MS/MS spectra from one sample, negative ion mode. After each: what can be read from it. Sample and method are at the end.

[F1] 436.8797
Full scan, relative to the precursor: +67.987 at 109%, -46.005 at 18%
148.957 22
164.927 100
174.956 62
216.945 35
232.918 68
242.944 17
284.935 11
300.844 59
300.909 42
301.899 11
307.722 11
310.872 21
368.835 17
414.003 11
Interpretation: Likely inorganic or metal-containing ion. (p = 0.80). It comes off at 1308 s. Collision energy 25.

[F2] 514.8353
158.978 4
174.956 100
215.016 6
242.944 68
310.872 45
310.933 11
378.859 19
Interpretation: Likely inorganic or metal-containing ion. (p = 0.80) The spectrum may be mixed. It comes off at 1308 s. Collision energy 25.

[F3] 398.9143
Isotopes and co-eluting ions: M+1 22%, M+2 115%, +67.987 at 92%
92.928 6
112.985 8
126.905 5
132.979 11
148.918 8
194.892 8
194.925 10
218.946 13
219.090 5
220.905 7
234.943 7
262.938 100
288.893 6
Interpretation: Likely inorganic or metal-containing ion. (p = 0.80). It comes off at 1308 s. Collision energy 25.

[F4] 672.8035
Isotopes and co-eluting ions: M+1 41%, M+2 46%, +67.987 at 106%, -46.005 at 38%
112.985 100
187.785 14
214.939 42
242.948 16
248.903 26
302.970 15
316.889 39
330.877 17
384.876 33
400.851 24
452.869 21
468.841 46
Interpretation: Likely inorganic or metal-containing ion. (p = 0.65). It comes off at 1309 s. Collision energy 25.

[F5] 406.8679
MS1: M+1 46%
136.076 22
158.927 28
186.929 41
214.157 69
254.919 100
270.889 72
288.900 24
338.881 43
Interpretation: Likely inorganic or metal-containing ion. (p = 0.80). It comes off at 1309 s. Collision energy 25.

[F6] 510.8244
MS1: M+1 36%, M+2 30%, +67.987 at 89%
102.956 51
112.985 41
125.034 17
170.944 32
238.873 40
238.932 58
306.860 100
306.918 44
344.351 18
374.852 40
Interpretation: Likely inorganic or metal-containing ion. (p = 0.65). It comes off at 1309 s. Collision energy 25.

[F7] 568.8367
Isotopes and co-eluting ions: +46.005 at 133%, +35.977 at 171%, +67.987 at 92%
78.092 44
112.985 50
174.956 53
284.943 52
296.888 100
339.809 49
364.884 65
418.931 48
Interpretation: Likely inorganic or metal-containing ion. (p = 0.65). It comes off at 1309 s. Collision energy 25.

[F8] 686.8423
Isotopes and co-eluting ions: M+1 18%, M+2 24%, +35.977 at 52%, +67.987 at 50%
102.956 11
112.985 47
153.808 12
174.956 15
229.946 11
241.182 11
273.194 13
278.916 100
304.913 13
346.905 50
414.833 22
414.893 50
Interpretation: Likely inorganic or metal-containing ion. (p = 0.80). It comes off at 1310 s. Collision energy 25.

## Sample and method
Source: Homo sapiens
Mass spectrometer: ABI Sciex 6600 TripleTOF
Sample: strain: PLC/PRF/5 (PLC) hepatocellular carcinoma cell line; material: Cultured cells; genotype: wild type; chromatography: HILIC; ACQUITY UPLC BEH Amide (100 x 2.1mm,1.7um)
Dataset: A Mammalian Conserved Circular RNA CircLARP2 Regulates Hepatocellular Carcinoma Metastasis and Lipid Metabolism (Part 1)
